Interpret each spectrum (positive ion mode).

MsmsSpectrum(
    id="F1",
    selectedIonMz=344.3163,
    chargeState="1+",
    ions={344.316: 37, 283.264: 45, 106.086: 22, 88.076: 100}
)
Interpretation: Tentatively N,N-bis(2-hydroxyethyl)hexadecanamide, CCCCCCCCCCCCCCCC(=O)N(CCO)CCO or a related isomer (C20H41NO3, [M+H]+). Likely class: Fatty Acyls. Confidence 0.65. Retention time: 624 s.
Candidates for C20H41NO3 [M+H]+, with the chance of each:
  N,N-bis(2-hydroxyethyl)hexadecanamide, CCCCCCCCCCCCCCCC(=O)N(CCO)CCO (0.65)
  2-(2-hydroxyethylamino)ethyl hexadecanoate, CCCCCCCCCCCCCCCC(=O)OCCNCCO (in silico) (0.04)
  not listed (0.31)
Peak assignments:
  344.316: precursor
  283.264: C18H35O2+ (loss of C2H7NO)
  106.086: C4H12NO2+
  88.076: C4H10NO+

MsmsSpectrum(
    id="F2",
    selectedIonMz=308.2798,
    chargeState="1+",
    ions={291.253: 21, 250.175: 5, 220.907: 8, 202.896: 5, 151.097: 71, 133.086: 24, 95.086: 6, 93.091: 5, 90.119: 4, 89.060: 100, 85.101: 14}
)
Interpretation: Tentatively 2-[2-(2-decoxyethoxy)ethoxy]ethanol, CCCCCCCCCCOCCOCCOCCO or a related isomer (C16H34O4, [M+NH4]+). Likely class: Organooxygen compounds. Confidence 0.55. Retention time: 625 s.
Candidates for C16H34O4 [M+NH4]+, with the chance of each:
  2-[2-(2-decoxyethoxy)ethoxy]ethanol, CCCCCCCCCCOCCOCCOCCO (0.55)
  2-[2-[2-(8-methylnonoxy)ethoxy]ethoxy]ethanol, CC(C)CCCCCCCOCCOCCOCCO (0.11)
  not listed (0.34)
Peak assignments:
  291.253: C16H35O4+ (loss of NH3)
  151.097: C6H15O4+ (loss of C10H23N)
  95.086: C7H11+
  85.101: C6H13+

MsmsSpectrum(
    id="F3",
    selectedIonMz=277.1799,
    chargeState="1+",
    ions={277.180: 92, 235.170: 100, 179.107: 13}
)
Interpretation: C17H25O3+; most likely C17H24O3 as [M+H]+. No structure assigned. Confidence 0.74. Retention time: 626 s.
Candidates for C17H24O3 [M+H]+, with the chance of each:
  (3,6-ditert-butyl-2-formylphenyl) acetate, CC(=O)Oc1c(C(C)(C)C)ccc(C(C)(C)C)c1C=O (0.09)
  (2,6-ditert-butyl-4-formylphenyl) acetate, CC(=O)Oc1c(C(C)(C)C)cc(C=O)cc1C(C)(C)C (0.04)
  CC(=O)OC=C1C=C(C(C)(C)C)C(=O)C(C(C)(C)C)=C1 (0.03)
  not listed (0.84)
Peak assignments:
  277.180: precursor
  235.170: C15H23O2+ (loss of C2H2O)
  179.107: C11H15O2+ (loss of C6H10O)

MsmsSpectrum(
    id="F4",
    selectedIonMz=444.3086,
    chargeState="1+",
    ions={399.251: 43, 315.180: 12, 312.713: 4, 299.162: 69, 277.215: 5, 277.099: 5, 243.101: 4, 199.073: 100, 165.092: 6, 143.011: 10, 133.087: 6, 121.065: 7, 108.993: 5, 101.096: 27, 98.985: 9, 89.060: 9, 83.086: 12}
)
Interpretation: C20H47NO7P+; most likely C20H43O7P as [M+NH4]+. No structure assigned. Confidence 0.83. Retention time: 627 s.
Candidates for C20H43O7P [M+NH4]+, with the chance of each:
  CCCCCCOCCOP(=O)(OCCOCCCC)OCCOCCCC (in silico) (0.10)
  not listed (0.90)
Peak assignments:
  399.251: C18H40O7P+ (loss of C2H7N)
  299.162: C12H28O6P+ (loss of C8H19NO)
  277.215: C18H29O2+ (loss of C2H18NO5P)
  199.073: C6H16O5P+
  165.092: C10H13O2+
  143.011: C2H8O5P+
  133.087: C6H13O3+
  121.065: C8H9O+
  101.096: C6H13O+
  98.985: H4O4P+
  89.060: C4H9O2+
  83.086: C6H11+

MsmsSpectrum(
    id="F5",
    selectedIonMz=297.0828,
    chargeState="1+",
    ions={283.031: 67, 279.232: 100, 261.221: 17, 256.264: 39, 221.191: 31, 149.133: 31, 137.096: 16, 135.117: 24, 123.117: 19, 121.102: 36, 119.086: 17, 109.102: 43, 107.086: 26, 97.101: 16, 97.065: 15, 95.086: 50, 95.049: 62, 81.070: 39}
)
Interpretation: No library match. No confident formula. Small ions: 97.065 C6H9O+, 95.086 C7H11+, 95.049 C6H7O+, 81.070 C6H9+. Retention time: 632 s.

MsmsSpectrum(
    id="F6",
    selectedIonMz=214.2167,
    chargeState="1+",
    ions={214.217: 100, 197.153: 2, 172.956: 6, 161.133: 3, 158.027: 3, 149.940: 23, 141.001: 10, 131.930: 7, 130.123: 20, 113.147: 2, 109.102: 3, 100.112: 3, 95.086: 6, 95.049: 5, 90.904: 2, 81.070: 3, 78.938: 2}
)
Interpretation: Tentative composition C13H28NO+. Retention time: 634 s.

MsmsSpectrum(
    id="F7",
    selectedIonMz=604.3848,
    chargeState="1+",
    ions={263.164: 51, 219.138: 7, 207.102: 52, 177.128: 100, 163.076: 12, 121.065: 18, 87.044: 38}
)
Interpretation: [M+NH4]+ of C34H50O8, probably Cc1cc(CCC(=O)OCCOCCOCCOC(=O)CCc2cc(C)c(O)c(C(C)(C)C)c2)cc(C(C)(C)C)c1O. Likely class: Benzene and substituted derivatives. Confidence 0.85. Retention time: 639 s.
Candidates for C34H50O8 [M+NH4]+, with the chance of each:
  Cc1cc(CCC(=O)OCCOCCOCCOC(=O)CCc2cc(C)c(O)c(C(C)(C)C)c2)cc(C(C)(C)C)c1O (0.85)
  not listed (0.15)
Peak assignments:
  263.164: C16H23O3+
  219.138: C14H19O2+
  207.102: C12H15O3+
  177.128: C12H17O+
  163.076: C10H11O2+
  121.065: C8H9O+
  87.044: C4H7O2+

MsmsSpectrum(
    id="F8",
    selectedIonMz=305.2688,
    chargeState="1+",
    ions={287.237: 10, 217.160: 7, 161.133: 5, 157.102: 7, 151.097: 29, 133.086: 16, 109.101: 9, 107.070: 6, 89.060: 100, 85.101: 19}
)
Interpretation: Tentatively 2-[2-(2-undecoxyethoxy)ethoxy]ethanol, CCCCCCCCCCCOCCOCCOCCO or a related isomer (C17H36O4, [M+H]+). Likely class: Organooxygen compounds. Confidence 0.69. Retention time: 641 s.
Candidates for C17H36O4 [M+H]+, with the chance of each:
  2-[2-(2-undecoxyethoxy)ethoxy]ethanol, CCCCCCCCCCCOCCOCCOCCO (0.69)
  2-[2-[2-(8-methyldecoxy)ethoxy]ethoxy]ethanol, CCC(C)CCCCCCCOCCOCCOCCO (0.03)
  not listed (0.28)
Peak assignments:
  161.133: C12H17+ (loss of C5H20O4)
  151.097: C6H15O4+ (loss of C11H22)
  109.101: C8H13+ (loss of C9H24O4)
  107.070: C4H11O3+ (loss of C13H26O)
  85.101: C6H13+

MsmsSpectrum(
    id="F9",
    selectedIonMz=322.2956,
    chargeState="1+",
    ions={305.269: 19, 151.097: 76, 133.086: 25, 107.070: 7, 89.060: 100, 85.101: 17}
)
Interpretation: Tentatively 2-[2-(2-undecoxyethoxy)ethoxy]ethanol, CCCCCCCCCCCOCCOCCOCCO or a related isomer (C17H36O4, [M+NH4]+). Likely class: Organooxygen compounds. Confidence 0.69. Retention time: 642 s.
Candidates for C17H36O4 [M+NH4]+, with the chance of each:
  2-[2-(2-undecoxyethoxy)ethoxy]ethanol, CCCCCCCCCCCOCCOCCOCCO (0.69)
  2-[2-[2-(9-methyldecoxy)ethoxy]ethoxy]ethanol, CC(C)CCCCCCCCOCCOCCOCCO (0.07)
  not listed (0.24)
Peak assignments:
  305.269: C17H37O4+ (loss of NH3)
  151.097: C6H15O4+ (loss of C11H25N)
  107.070: C4H11O3+
  85.101: C6H13+

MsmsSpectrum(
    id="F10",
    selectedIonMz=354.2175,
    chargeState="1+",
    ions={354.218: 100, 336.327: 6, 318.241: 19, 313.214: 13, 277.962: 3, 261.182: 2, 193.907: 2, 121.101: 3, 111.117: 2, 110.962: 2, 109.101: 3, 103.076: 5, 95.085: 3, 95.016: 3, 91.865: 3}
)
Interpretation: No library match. No confident formula. Mass differences fit HCl to 318.241. Small ions: 121.101 C9H13+, 111.117 C8H15+, 109.101 C8H13+, 103.076 C5H11O2+, 95.085 C7H11+. Retention time: 642 s.

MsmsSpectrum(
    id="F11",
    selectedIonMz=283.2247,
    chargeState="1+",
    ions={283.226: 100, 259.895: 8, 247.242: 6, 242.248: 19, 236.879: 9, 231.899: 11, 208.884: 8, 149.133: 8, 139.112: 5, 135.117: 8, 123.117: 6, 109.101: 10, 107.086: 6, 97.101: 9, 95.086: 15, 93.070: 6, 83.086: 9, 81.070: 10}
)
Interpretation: Tentative composition C17H31O3+. Confidence 0.74. Retention time: 642 s.
Peak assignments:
  283.226: precursor
  149.133: C11H17+ (loss of C6H14O3)
  139.112: C9H15O+ (loss of C8H16O2)
  135.117: C10H15+ (loss of C7H16O3)
  123.117: C9H15+ (loss of C8H16O3)
  109.101: C8H13+ (loss of C9H18O3)
  107.086: C8H11+ (loss of C9H20O3)
  97.101: C7H13+ (loss of C10H18O3)
  95.086: C7H11+ (loss of C10H20O3)
  93.070: C7H9+ (loss of C10H22O3)
  83.086: C6H11+
  81.070: C6H9+

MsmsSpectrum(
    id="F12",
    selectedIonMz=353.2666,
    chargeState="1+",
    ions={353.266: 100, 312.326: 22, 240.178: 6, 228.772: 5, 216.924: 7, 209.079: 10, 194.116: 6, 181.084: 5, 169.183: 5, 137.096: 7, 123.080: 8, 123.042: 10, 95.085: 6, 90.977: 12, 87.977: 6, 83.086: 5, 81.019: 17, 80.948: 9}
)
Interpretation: Tentative composition C19H38NaO4+. This scan alone may not settle the call. Retention time: 644 s.

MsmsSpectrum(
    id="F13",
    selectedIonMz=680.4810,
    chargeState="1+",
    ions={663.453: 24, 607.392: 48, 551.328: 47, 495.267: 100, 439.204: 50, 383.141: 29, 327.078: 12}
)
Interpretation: [M+NH4]+ of C42H63O4P, probably Tris(2,4-di-tert-butylphenyl)phosphate, CC(C)(C)c1ccc(OP(=O)(Oc2ccc(C(C)(C)C)cc2C(C)(C)C)Oc2ccc(C(C)(C)C)cc2C(C)(C)C)c(C(C)(C)C)c1. Likely class: Organic phosphoric acids and derivatives. Confidence 0.84. Retention time: 648 s.
Candidates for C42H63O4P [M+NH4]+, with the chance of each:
  Tris(2,4-di-tert-butylphenyl)phosphate, CC(C)(C)c1ccc(OP(=O)(Oc2ccc(C(C)(C)C)cc2C(C)(C)C)Oc2ccc(C(C)(C)C)cc2C(C)(C)C)c(C(C)(C)C)c1 (0.84)
  not listed (0.16)
Peak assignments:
  663.453: C42H64O4P+ (loss of NH3)
  607.392: C38H56O4P+ (loss of C4H11N)
  551.328: C34H48O4P+ (loss of C8H19N)
  495.267: C30H40O4P+ (loss of C12H27N)
  439.204: C26H32O4P+
  383.141: C22H24O4P+
  327.078: C18H16O4P+

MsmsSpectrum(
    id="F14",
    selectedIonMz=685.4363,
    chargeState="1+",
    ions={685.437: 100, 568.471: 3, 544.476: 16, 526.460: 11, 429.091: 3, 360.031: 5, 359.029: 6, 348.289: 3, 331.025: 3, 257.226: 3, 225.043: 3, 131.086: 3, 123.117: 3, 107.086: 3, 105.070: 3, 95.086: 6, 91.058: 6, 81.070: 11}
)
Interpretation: The ion is C42H63NaO4P+. Another ion of the same compound would help confirm this. Retention time: 649 s.

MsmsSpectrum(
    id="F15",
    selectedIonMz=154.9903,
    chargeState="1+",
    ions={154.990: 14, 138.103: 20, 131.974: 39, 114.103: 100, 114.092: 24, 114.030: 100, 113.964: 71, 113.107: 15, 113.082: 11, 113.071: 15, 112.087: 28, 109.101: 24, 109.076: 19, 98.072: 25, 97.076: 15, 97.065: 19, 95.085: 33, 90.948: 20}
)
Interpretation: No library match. No confident formula. Retention time: 650 s.

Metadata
Source given for the study: environmental samples
Mass spectrometer: Q Exactive
Sample: material: dissolved organic matter from seawater (PPL extract); method: C18 reverse phase, Q Exactive, positive ESI; extract: solid phase extraction (PPL), methanol; setting: oxycline
Project: Lab ETNP 2017 and 2018
